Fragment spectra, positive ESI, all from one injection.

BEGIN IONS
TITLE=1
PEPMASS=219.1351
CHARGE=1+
56.050 386 C3H6N+
95.061 600 C5H7N2+
97.076 340 C5H9N2+
109.076 525 C6H9N2+
110.071 690 C5H8N3+
112.087 476 C5H10N3+
122.071 459 C6H8N3+
134.071 338 C7H8N3+
136.087 699 C7H10N3+
137.082 999 C6H9N4+
138.102 352 C7H12N3+
161.082 370
175.098 406 C9H11N4+
176.093 338 C8H10N5+
177.114 589
178.109 619 C8H12N5+
179.093 860
219.137 704 C10H15N6+ (precursor)
END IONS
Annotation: Tentative composition C10H15N6+. (p = 0.74). RT 4.8 min.

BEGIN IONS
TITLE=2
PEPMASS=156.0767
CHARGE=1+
56.050 313 C3H6N+
69.045 657 C3H5N2+
70.066 665 C4H8N+
72.045 311 C3H6NO+
72.081 735 C4H10N+
83.061 328 C4H7N2+
85.076 358 C4H9N2+
87.056 300 C3H7N2O+
95.061 310 C5H7N2+
97.076 670 C5H9N2+
98.048 467
98.072 312 C4H8N3+
110.072 999 C5H8N3+
111.092 673
112.087 896 C5H10N3+
114.103 993
138.102 414
139.074 396 C6H9N3O+•
END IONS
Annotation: [M+H]+ of C6H9N3O2; best candidate, uncertain: histidine, NC(Cc1c[nH]cn1)C(=O)O. (p = 0.65). RT 4.8 min.
Structure candidates for C6H9N3O2 [M+H]+, most likely first: 0.65 histidine, NC(Cc1c[nH]cn1)C(=O)O; 0.35 other

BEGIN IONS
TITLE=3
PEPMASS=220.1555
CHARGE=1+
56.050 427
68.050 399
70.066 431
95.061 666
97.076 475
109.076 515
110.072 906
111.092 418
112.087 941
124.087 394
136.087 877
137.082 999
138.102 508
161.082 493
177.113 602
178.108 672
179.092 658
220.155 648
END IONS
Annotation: Mass differences fit C3H6 to 178.108, C3H9N to 161.082. Candidate ion formulas, none certain: C11H18N5+ 0.73. If C11H18N5+: fragments: 178.108 C8H12N5+, 161.082 C8H9N4+, 138.102 C7H12N3+, 137.082 C6H9N4+, 136.087 C7H10N3+, 124.087 C6H10N3+, 112.087 C5H10N3+, 111.092 C6H11N2+, 110.072 C5H8N3+, 109.076 C6H9N2+, 97.076 C5H9N2+, 95.061 C5H7N2+, 70.066 C4H8N+, 68.050 C4H6N+, 56.050 C3H6N+. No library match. RT 4.8 min.

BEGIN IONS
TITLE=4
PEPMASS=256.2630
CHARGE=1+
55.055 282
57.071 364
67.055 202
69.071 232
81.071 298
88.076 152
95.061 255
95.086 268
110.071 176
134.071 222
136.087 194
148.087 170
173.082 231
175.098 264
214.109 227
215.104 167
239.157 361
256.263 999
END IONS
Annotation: Tentative composition C16H34NO+. RT 4.8 min.

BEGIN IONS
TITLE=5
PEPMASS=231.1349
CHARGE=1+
81.045 227 C4H5N2+
95.061 276 C5H7N2+
107.061 354 C6H7N2+
109.076 236 C6H9N2+
110.072 379 C5H8N3+
112.087 212 C5H10N3+
122.071 286 C6H8N3+
124.087 427 C6H10N3+
134.072 244 C7H8N3+
148.087 999 C8H10N3+
149.082 401 C7H9N4+
150.102 217 C8H12N3+
163.098 237 C8H11N4+
188.092 217
189.114 423 C10H13N4+
190.109 398 C9H12N5+
229.141 459
231.137 826 C11H15N6+ (precursor)
END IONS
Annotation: Tentative composition C11H15N6+. This ion alone may not settle the call. (p = 0.89). RT 4.9 min.

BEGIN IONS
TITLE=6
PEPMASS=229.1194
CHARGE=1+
67.055 351 C5H7+
81.071 363 C6H9+
95.086 532 C7H11+
109.102 281
110.071 330 C5H8N3+
116.952 265
118.968 353
120.056 291 C6H6N3+
122.071 297 C6H8N3+
124.087 278 C6H10N3+
146.071 306 C8H8N3+
147.067 440 C7H7N4+
148.087 999 C8H10N3+
149.082 358
161.082 307 C8H9N4+
187.098 462 C10H11N4+
188.093 529 C9H10N5+
229.119 794 C11H13N6+ (precursor)
END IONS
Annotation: Tentative composition C11H13N6+. This spectrum alone may not be enough to confirm it. (p = 0.68). RT 4.9 min.

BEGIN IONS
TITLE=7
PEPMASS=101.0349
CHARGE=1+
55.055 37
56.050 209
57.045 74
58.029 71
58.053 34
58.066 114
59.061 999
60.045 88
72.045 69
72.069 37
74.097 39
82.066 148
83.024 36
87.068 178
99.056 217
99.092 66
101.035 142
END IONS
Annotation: Ion C3H5N2O2+, likely [M+H]+ of C3H4N2O2; structure open. Much of the strong signal is not assigned to this ion. RT 4.9 min.

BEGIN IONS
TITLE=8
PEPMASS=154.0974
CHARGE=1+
68.050 162 C4H6N+
69.045 161 C3H5N2+
70.066 310 C4H8N+
71.061 149 C3H7N2+
72.045 142 C3H6NO+
72.081 136 C4H10N+
83.050 221 C5H7O+
85.076 212 C4H9N2+
95.061 351 C5H7N2+
97.076 137 C5H9N2+
109.076 149 C6H9N2+
110.072 546 C5H8N3+
111.080 212
111.092 367 C6H11N2+
112.087 999 C5H10N3+
114.103 150
136.087 346 C7H10N3+
154.097 134 C7H12N3O+ (precursor)
END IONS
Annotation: [M+H]+ of C7H11N3O; best candidate, uncertain: N-Acetylhistamine, CC(=O)NCCc1c[nH]cn1. (p = 0.59). RT 4.9 min.
Structure candidates for C7H11N3O [M+H]+, most likely first: 0.59 N-Acetylhistamine, CC(=O)NCCc1c[nH]cn1; 0.41 other

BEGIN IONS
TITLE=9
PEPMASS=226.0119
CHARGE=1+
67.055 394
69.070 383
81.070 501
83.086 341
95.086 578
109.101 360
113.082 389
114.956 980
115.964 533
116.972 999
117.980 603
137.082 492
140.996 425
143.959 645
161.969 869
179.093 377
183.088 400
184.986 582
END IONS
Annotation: Reads as inorganic or metal-containing ion. A better scan would help confirm this. (p = 0.78). RT 4.9 min.

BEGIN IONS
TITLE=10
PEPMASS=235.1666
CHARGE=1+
56.050 378 C3H6N+
67.055 411 C5H7+
70.066 319 C4H8N+
81.070 346 C6H9+
95.060 279 C5H7N2+
95.086 292 C7H11+
97.076 465 C5H9N2+
109.076 428 C6H9N2+
110.072 519 C5H8N3+
111.092 319 C6H11N2+
112.087 326 C5H10N3+
122.071 522 C6H8N3+
124.087 660 C6H10N3+
136.087 315 C7H10N3+
149.082 332 C7H9N4+
150.103 305 C8H12N3+
151.098 298 C7H11N4+
235.168 999 C11H19N6+ (precursor)
END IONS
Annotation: Tentative composition C11H19N6+. This ion alone may not settle the call. (p = 0.87). RT 5.0 min.

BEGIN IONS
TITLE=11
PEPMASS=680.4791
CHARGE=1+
57.071 611 C4H9+ (*C(C)(C)C)
91.055 104 C7H7+
184.073 174 C5H15NO4P+
251.048 66 C12H12O4P+
327.078 999 C18H16O4P+
328.080 186
383.141 532 C22H24O4P+
384.141 67
439.203 959 C26H32O4P+
440.206 243
495.265 800 C30H40O4P+
496.268 268
551.330 304 C34H48O4P+
552.328 76 C33H47NO4P+
607.393 670 C38H56O4P+
608.394 203
663.455 463 C42H64O4P+
664.456 186
END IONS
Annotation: Likely Tris(2,4-di-tert-butylphenyl)phosphate, CC(C)(C)c1ccc(OP(=O)(Oc2ccc(C(C)(C)C)cc2C(C)(C)C)Oc2ccc(C(C)(C)C)cc2C(C)(C)C)c(C(C)(C)C)c1 (C42H63O4P, [M+NH4]+). Class: Organic phosphoric acids and derivatives. (p = 0.72). RT 5.0 min.
Structure candidates for C42H63O4P [M+NH4]+, most likely first: 0.72 Tris(2,4-di-tert-butylphenyl)phosphate, CC(C)(C)c1ccc(OP(=O)(Oc2ccc(C(C)(C)C)cc2C(C)(C)C)Oc2ccc(C(C)(C)C)cc2C(C)(C)C)c(C(C)(C)C)c1; 0.28 other

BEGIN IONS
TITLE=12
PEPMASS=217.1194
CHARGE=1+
56.050 303 C3H6N+
81.045 372 C4H5N2+
95.061 424 C5H7N2+
97.076 305 C5H9N2+
107.061 434 C6H7N2+
109.076 313 C6H9N2+
110.072 497 C5H8N3+
122.072 412 C6H8N3+
134.071 872 C7H8N3+
135.067 454 C6H7N4+
136.087 553 C7H10N3+
148.087 402 C8H10N3+
149.082 354 C7H9N4+
161.082 315 C8H9N4+
175.098 999 C9H11N4+
176.092 480
215.127 287
217.121 862 C10H13N6+ (precursor)
END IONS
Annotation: Tentative composition C10H13N6+. A better scan would help confirm this. (p = 0.69). RT 5.0 min.

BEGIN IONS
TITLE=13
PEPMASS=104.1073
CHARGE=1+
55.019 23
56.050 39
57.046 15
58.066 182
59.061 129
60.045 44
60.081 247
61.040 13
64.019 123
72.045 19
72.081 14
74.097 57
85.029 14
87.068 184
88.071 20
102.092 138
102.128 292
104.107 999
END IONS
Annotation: Tentative composition C5H14NO+. RT 5.0 min.

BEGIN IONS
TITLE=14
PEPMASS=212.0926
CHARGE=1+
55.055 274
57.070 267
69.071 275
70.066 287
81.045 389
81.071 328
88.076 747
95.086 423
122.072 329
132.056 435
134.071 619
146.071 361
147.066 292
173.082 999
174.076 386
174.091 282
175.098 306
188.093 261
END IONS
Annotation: Tentative composition C10H14NO4+. This spectrum alone may not be enough to confirm it. RT 5.0 min.

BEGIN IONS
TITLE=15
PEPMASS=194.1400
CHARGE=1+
56.050 332 C3H6N+
68.050 321 C4H6N+
70.066 463 C4H8N+
83.061 513 C4H7N2+
95.061 423 C5H7N2+
97.076 413 C5H9N2+
109.076 476 C6H9N2+
110.072 770 C5H8N3+
111.092 620 C6H11N2+
112.087 631 C5H10N3+
124.087 353 C6H10N3+
135.044 600
136.087 999 C7H10N3+
150.102 388 C8H12N3+
151.097 629 C7H11N4+
153.113 529 C7H13N4+
177.113 385
194.140 739 C9H16N5+ (precursor)
END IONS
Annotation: Tentative composition C9H16N5+. (p = 0.57). RT 5.0 min.

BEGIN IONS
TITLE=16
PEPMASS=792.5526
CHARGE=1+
57.071 354 C4H9+
67.055 379 C5H7+
71.086 242 C5H11+
79.055 285 C6H7+
81.070 310 C6H9+
85.077 197
85.102 131 C6H13+
86.097 227 C5H12N+
91.055 502 C7H7+
93.070 219 C7H9+
95.086 293 C7H11+
105.070 193 C8H9+
117.070 149 C9H9+
125.000 148 C2H6O4P+
184.073 711 C5H15NO4P+
651.534 999
652.537 419
653.544 126
END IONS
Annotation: Ion formula C45H79NO8P+; adduct and structure open. Class: Glycerophospholipids. (p = 0.99). RT 5.1 min.

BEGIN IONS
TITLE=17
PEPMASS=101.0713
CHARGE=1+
55.055 33
56.050 209 C3H6N+
57.045 80 C2H5N2+
58.029 71 C2H4NO+
58.053 40
58.066 109 C3H8N+
59.061 999 C2H7N2+
60.045 93 C2H6NO+
72.045 80 C3H6NO+
72.069 44
74.097 39
82.066 139
83.024 38
87.068 171
99.056 233
99.092 70
101.071 98 C4H9N2O+ (precursor)
END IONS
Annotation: Ion C4H9N2O+, likely [M+H]+ of C4H8N2O; structure open. (p = 0.82). RT 5.1 min.

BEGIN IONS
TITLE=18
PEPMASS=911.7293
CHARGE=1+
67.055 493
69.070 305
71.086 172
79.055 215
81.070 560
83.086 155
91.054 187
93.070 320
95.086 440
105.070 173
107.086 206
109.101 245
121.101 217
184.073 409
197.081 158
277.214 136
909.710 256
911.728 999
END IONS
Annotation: By mass alone: 121.101 C9H13+, 109.101 C8H13+, 107.086 C8H11+, 105.070 C8H9+, 95.086 C7H11+, 93.070 C7H9+, 91.054 C7H7+, 83.086 C6H11+, 81.070 C6H9+, 79.055 C6H7+, 71.086 C5H11+, 69.070 C5H9+, 67.055 C5H7+. Possible markers: 91.054 (benzyl or tropylium). Formula: undetermined. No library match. RT 5.1 min.

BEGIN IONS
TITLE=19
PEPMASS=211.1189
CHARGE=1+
55.055 506 C4H7+
56.050 932 C3H6N+
67.055 572 C5H7+
69.070 489 C5H9+
70.066 590 C4H8N+
81.045 510 C4H5N2+
81.070 699 C6H9+
88.076 513 C4H10NO+
91.055 465 C7H7+
93.070 541 C7H9+
95.086 847 C7H11+
97.076 616 C5H9N2+
110.072 583 C5H8N3+
111.092 493 C6H11N2+
112.087 463 C5H10N3+
122.071 562 C6H8N3+
124.087 999 C6H10N3+
165.113 541 C8H13N4+
END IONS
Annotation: Tentative composition C9H15N4O2+. This spectrum alone may not be enough to confirm it. (p = 0.83). RT 5.1 min.

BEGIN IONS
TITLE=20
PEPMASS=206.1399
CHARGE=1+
56.050 551 C3H6N+
73.065 542
83.061 644 C4H7N2+
95.061 592 C5H7N2+
97.076 499 C5H9N2+
109.076 438 C6H9N2+
110.072 452 C5H8N3+
112.087 434 C5H10N3+
115.964 381
122.071 706 C6H8N3+
124.087 721 C6H10N3+
136.087 398 C7H10N3+
137.082 551 C6H9N4+
148.087 616 C8H10N3+
163.098 627 C8H11N4+
164.092 628
165.113 969 C8H13N4+
206.140 999 C10H16N5+ (precursor)
END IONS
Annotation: Ion formula C10H16N5+; adduct and structure open. A better scan would help confirm this. (p = 0.92). RT 5.1 min.

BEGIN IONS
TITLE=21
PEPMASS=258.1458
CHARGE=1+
56.050 352 C3H6N+
81.045 325 C4H5N2+
95.061 481 C5H7N2+
95.086 304 C7H11+
97.076 334 C5H9N2+
109.076 339 C6H9N2+
110.072 490 C5H8N3+
122.071 471 C6H8N3+
134.071 437 C7H8N3+
136.087 547 C7H10N3+
148.087 345 C8H10N3+
149.082 302 C7H9N4+
175.098 473 C9H11N4+
216.125 382 C11H14N5+
217.120 322 C10H13N6+
239.157 605
256.263 999
258.146 818 C12H16N7+ (precursor)
END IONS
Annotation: Tentative composition C12H16N7+. This ion alone may not settle the call. (p = 0.69). RT 5.1 min.

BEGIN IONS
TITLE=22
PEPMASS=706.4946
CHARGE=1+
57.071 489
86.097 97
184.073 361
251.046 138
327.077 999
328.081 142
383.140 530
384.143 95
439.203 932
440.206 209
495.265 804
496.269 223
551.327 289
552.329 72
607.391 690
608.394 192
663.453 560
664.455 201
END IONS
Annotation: By mass alone: 86.097 C5H12N+, 57.071 C4H9+. Formula: undetermined. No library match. RT 5.1 min.

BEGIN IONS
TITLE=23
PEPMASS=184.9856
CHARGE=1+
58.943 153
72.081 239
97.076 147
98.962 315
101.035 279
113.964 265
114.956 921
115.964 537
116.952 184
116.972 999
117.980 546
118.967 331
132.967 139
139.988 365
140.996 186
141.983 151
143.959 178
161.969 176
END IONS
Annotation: Reads as inorganic or metal-containing ion. (p = 0.80). RT 5.1 min.

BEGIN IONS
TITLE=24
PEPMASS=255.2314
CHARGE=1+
55.055 589 C4H7+
57.071 812 C4H9+
67.055 568 C5H7+
69.070 682 C5H9+
79.055 347 C6H7+
81.045 376
81.070 914 C6H9+
83.086 721 C6H11+
95.061 352
95.086 999 C7H11+
97.102 318 C7H13+
109.101 492 C8H13+
122.071 388
134.071 458
173.082 548
174.078 321
214.109 594
239.156 342
END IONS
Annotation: Ion C16H31O2+, likely [M+H]+ of C16H30O2; structure open. (p = 0.71). RT 5.2 min.

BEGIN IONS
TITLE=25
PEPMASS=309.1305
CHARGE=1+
55.055 24 C4H7+
57.071 31 C4H9+
59.050 100 C3H7O+
67.055 31 C5H7+
69.070 28 C5H9+
71.086 14 C5H11+
79.054 13 C6H7+
81.070 40 C6H9+
93.070 27 C7H9+
95.086 31 C7H11+
101.060 30 C5H9O2+
107.086 12 C8H11+
109.101 13 C8H13+
110.071 12
117.091 24 C6H13O2+
123.080 13 C8H11O+
285.009 14
309.130 999 C14H22NaO6+ (precursor)
END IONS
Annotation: Tentative composition C14H22NaO6+. This ion alone may not settle the call. (p = 0.72). RT 5.2 min.

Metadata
Organism: Mus musculus
Mass spectrometer: Q Exactive
Preparation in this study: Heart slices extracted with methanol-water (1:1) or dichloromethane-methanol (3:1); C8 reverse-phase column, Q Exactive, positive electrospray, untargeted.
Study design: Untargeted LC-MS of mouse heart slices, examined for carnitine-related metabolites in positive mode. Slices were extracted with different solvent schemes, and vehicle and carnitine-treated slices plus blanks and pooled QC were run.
This injection: extract: methanol-water (1:1); method: C8 column, positive mode, Q Exactive; material: heart slices; latitude and longitude as deposited: 35.19 N, 97.44 W
Title: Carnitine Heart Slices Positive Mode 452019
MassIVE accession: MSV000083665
